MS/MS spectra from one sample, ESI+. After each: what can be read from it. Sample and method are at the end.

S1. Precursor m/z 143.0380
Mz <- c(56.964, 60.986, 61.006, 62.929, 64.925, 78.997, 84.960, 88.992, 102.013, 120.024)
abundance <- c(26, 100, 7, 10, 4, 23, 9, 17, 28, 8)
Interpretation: Ranked ion formulas (unconfirmed): C4H7N4S+ (35% of fragment height). Elutes at 1.7 min.

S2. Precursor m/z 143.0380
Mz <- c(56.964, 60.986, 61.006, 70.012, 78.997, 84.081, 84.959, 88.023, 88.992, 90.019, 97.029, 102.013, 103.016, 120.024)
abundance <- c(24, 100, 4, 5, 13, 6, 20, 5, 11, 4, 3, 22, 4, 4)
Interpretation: Ranked ion formulas (unconfirmed): C4H7N4S+ (23% of fragment height). Elutes at 2.5 min.

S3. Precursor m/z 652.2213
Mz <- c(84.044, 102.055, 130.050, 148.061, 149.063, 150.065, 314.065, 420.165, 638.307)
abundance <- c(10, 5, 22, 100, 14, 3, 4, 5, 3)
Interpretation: By mass alone: 130.050 C5H8NO3+, 102.055 C4H8NO2+, 84.044 C4H6NO+. Elutes at 2.8 min.

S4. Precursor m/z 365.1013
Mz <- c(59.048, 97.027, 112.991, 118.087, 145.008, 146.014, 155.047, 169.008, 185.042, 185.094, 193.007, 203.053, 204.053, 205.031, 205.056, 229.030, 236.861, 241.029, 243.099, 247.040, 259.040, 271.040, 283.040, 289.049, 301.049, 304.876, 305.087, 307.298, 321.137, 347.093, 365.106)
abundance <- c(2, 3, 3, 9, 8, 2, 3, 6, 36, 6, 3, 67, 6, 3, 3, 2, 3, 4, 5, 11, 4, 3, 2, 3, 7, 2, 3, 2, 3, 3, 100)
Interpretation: Ion C12H22NaO11+, likely [M+Na]+ of C12H22O11; structure open. Estimated probability 0.85. Elutes at 2.9 min.
Assigned peaks: 185.042: C6H10NaO5+ | 203.053: C6H12NaO6+ | 347.093: C12H20NaO10+ (loss of H2O) | 365.106: C12H22NaO11+ (precursor)

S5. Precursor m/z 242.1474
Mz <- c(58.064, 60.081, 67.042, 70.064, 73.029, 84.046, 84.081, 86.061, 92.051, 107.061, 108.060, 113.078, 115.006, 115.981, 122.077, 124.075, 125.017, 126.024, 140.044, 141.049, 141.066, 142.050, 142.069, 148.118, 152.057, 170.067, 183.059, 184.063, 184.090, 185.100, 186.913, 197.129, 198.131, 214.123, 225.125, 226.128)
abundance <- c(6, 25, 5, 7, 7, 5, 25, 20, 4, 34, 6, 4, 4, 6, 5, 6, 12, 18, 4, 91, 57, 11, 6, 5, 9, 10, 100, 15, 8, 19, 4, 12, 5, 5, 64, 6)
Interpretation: The ion is C11H20N3O3+. A better scan would help confirm this. Elutes at 3.0 min.

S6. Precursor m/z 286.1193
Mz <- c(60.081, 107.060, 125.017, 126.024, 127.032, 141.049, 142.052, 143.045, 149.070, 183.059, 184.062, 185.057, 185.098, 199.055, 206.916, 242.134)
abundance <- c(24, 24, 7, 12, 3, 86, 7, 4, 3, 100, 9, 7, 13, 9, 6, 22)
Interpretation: By mass alone: 107.060 C6H7N2+, 60.081 C3H10N+. Ranked ion formulas (unconfirmed): C12H20N3O3S+ (77% of fragment height). Elutes at 3.0 min.

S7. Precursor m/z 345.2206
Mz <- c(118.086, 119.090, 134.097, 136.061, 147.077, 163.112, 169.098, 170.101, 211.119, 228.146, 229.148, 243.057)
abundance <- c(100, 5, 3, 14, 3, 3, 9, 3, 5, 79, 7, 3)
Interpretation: By mass alone: 118.086 C5H12NO2+. Elutes at 3.1 min.

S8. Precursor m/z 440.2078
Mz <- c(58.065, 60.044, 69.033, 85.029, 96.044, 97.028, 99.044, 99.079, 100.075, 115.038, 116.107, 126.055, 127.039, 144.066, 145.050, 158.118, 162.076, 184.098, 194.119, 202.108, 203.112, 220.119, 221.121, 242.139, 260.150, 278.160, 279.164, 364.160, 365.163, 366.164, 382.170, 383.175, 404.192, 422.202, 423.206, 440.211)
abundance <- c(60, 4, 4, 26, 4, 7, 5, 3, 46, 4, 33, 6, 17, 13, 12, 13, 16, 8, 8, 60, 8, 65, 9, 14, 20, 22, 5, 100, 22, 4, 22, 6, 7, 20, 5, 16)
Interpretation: Precursor loses H2O to 422.202, C6H10O5 to 278.160, C12H20O10 to 116.107. Ranked ion formulas (unconfirmed): C18H34NO11+ (93% of fragment height). If C18H34NO11+: assigned ions: 422.202 C18H32NO10+, 404.192 C18H30NO9+, 382.170 C15H28NO10+, 364.160 C15H26NO9+, 278.160 C12H24NO6+, 260.150 C12H22NO5+, 242.139 C12H20NO4+, 220.119 C9H18NO5+, 202.108 C9H16NO4+, 184.098 C9H14NO3+, 162.076 C6H12NO4+, 158.118 C8H16NO2+, 145.050 C6H9O4+, 127.039 C6H7O3+, 99.044 C5H7O2+, 97.028 C5H5O2+, 85.029 C4H5O2+, 69.033 C4H5O+. Elutes at 3.2 min.

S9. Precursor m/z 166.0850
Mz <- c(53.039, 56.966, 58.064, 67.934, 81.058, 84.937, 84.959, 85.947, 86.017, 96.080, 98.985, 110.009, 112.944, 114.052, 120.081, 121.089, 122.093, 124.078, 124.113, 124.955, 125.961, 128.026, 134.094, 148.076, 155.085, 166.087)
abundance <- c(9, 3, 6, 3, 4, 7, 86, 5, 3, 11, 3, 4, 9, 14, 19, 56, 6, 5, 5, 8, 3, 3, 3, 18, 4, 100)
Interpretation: Ion C9H12NO2+, likely [M+H]+ of C9H11NO2; structure open. Likely class: Pyridines and derivatives. Estimated probability 0.97. Elutes at 3.7 min.
Assigned peaks: 53.039: C4H5+ | 58.064: C3H8N+ | 96.080: C6H10N+ (loss of C3H2O2) | 120.081: C8H10N+ (loss of CH2O2) | 121.089: C8H11N+• | 148.076: C9H10NO+ (loss of H2O) | 166.087: C9H12NO2+ (precursor)

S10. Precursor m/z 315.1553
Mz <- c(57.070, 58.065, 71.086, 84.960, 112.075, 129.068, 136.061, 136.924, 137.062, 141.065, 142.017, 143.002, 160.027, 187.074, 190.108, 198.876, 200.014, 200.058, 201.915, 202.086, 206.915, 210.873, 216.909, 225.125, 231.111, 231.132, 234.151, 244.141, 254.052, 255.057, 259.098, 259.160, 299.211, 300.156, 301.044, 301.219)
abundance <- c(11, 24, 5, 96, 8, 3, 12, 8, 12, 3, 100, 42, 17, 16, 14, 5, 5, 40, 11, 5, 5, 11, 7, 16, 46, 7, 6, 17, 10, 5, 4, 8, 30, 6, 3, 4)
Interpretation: Ion formula probably C17H24NaO4+. Another ion of the same compound would help confirm this. Some main peaks are unassigned, so the spectrum may be mixed. Elutes at 3.7 min.

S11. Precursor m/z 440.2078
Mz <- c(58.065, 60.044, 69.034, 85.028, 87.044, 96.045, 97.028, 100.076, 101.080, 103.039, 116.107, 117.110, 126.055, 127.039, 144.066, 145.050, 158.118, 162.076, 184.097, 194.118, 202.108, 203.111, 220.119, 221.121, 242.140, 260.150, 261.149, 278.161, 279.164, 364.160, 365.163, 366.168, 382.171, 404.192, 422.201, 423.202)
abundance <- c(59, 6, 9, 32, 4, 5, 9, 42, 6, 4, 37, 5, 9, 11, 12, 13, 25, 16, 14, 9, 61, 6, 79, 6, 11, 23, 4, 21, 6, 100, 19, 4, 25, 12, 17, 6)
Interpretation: Precursor loses H2O to 422.201, C12H20O10 to 116.107. Ranked ion formulas (unconfirmed): C18H34NO11+ (96% of fragment height). If C18H34NO11+: peaks explained: 422.201 C18H32NO10+, 404.192 C18H30NO9+, 382.171 C15H28NO10+, 364.160 C15H26NO9+, 278.161 C12H24NO6+, 260.150 C12H22NO5+, 242.140 C12H20NO4+, 220.119 C9H18NO5+, 202.108 C9H16NO4+, 194.118 C11H16NO2+, 184.097 C9H14NO3+, 162.076 C6H12NO4+, 158.118 C8H16NO2+, 145.050 C6H9O4+, 127.039 C6H7O3+, 97.028 C5H5O2+, 85.028 C4H5O2+, 69.034 C4H5O+. Elutes at 3.8 min.

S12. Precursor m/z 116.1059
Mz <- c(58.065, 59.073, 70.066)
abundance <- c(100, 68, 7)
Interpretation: Likely Acetonyltrimethylammonium, CC(=O)C[N+](C)(C)C (C6H14NO, [M]+). Estimated probability 0.79. Elutes at 3.8 min.
Candidates for C6H14NO [M]+, with the chance of each: Acetonyltrimethylammonium, CC(=O)C[N+](C)(C)C 0.79 | not listed 0.21
Assigned peaks: 58.065: C3H8N+ dimethyliminium | 70.066: C4H8N+ (loss of C2H6O)

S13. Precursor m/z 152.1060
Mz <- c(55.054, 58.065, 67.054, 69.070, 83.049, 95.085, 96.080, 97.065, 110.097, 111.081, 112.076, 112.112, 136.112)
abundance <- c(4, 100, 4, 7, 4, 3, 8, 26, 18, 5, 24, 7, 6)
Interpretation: Ion C9H14NO+, likely [M+H]+ of C9H13NO; structure open. Estimated probability 0.79. Elutes at 4.4 min.
Assigned peaks: 55.054: C4H7+ (loss of C5H7NO) | 58.065: C3H8N+ (loss of C6H6O) | 69.070: C5H9+ (loss of C4H5NO) | 96.080: C6H10N+ (loss of C3H4O) | 97.065: C6H9O+ (loss of C3H5N) | 110.097: C7H12N+ (loss of C2H2O) | 111.081: C7H11O+ (loss of C2H3N) | 112.076: C6H10NO+ (loss of C3H4)

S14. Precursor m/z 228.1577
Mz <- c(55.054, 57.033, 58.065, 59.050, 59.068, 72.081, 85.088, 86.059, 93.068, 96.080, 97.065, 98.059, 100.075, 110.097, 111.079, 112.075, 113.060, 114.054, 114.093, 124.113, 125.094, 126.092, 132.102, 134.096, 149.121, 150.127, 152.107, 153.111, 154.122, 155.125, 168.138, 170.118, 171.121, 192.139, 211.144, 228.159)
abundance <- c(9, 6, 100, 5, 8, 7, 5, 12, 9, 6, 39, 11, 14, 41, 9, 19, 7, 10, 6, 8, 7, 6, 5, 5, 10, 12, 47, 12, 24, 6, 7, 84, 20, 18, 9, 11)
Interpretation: Ion C12H22NO3+, likely [M+H]+ of C12H21NO3; structure open. Estimated probability 0.77. Elutes at 5.0 min.
Assigned peaks: 55.054: C4H7+ | 57.033: C3H5O+ | 58.065: C3H8N+ | 72.081: C4H10N+ | 86.059: C4H8NO+ | 96.080: C6H10N+ | 97.065: C6H9O+ | 98.059: C5H8NO+ | 100.075: C5H10NO+ | 110.097: C7H12N+ | 112.075: C6H10NO+ | 113.060: C6H9O2+ | 114.054: C5H8NO2+ | 124.113: C8H14N+ | 132.102: C6H14NO2+ (loss of C6H8O) | 134.096: C9H12N+ (loss of C3H10O3) | 149.121: C10H15N+• | 150.127: C10H16N+ (loss of C2H6O3) | 152.107: C9H14NO+ (loss of C3H8O2) | 154.122: C9H16NO+ (loss of C3H6O2) | 168.138: C10H18NO+ (loss of C2H4O2) | 170.118: C9H16NO2+ (loss of C3H6O) | 192.139: C12H18NO+ (loss of 2 H2O) | 228.159: C12H22NO3+ (precursor)

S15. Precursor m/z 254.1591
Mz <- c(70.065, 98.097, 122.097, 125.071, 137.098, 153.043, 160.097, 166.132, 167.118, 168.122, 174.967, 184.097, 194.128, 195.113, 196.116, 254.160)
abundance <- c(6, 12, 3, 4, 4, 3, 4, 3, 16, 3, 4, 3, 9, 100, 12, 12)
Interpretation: [M+H]+ of C11H19N5O2; a weak lead is Verpacamide A, NC(N)=NCCCC1NC(=O)C2CCCN2C1=O or something close to it. Estimated probability 0.66. Elutes at 5.4 min.
Candidates for C11H19N5O2 [M+H]+, with the chance of each: Verpacamide A, NC(N)=NCCCC1NC(=O)C2CCCN2C1=O 0.66 | not listed 0.34
Assigned peaks: 70.065: C4H8N+ | 98.097: C6H12N+ | 125.071: C6H9N2O+ | 167.118: C9H15N2O+ (loss of C2H5N3O) | 194.128: C10H16N3O+ (loss of CH4N2O) | 195.113: C10H15N2O2+ (loss of CH5N3) | 254.160: C11H20N5O2+ (precursor)

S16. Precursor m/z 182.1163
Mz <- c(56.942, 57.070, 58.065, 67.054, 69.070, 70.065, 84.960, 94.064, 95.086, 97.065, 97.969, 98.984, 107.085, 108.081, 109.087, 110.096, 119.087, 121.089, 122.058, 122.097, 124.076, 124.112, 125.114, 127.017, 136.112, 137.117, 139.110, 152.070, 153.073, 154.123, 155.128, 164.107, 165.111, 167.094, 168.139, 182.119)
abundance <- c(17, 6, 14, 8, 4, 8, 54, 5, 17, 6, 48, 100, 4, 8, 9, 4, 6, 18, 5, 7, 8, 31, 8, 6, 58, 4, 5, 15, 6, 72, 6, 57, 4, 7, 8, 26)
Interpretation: Ion C10H16NO2+, likely [M+H]+ of C10H15NO2; structure open. Estimated probability 0.78. Elutes at 5.8 min.
Assigned peaks: 57.070: C4H9+ | 58.065: C3H8N+ | 67.054: C5H7+ | 70.065: C4H8N+ | 94.064: C6H8N+ (loss of C4H8O2) | 95.086: C7H11+ (loss of C3H5NO2) | 97.065: C6H9O+ (loss of C4H7NO) | 107.085: C8H11+ (loss of C2H5NO2) | 108.081: C7H10N+ (loss of C3H6O2) | 110.096: C7H12N+ (loss of C3H4O2) | 121.089: C8H11N+• | 122.097: C8H12N+ (loss of C2H4O2) | 124.076: C7H10NO+ (loss of C3H6O) | 124.112: C8H14N+ (loss of C2H2O2) | 136.112: C9H14N+ (loss of CH2O2) | 152.070: C8H10NO2+ (loss of C2H6) | 154.123: C9H16NO+ (loss of CO) | 164.107: C10H14NO+ (loss of H2O) | 182.119: C10H16NO2+ (precursor)

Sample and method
Sample origin: Streptomyces sp.
Study design: An endophytic Streptomyces strain from Citrus was cultured in two media and analysed by LC-MS for molecular networking. Culture broth (Meio) and mycelium (Micelio) extracts, some with XAD resin, were compared.
Strain: CBMAI 2043
Material: mycelium
Data set: Endophytic Streptomyces sp. CBMAI 2043
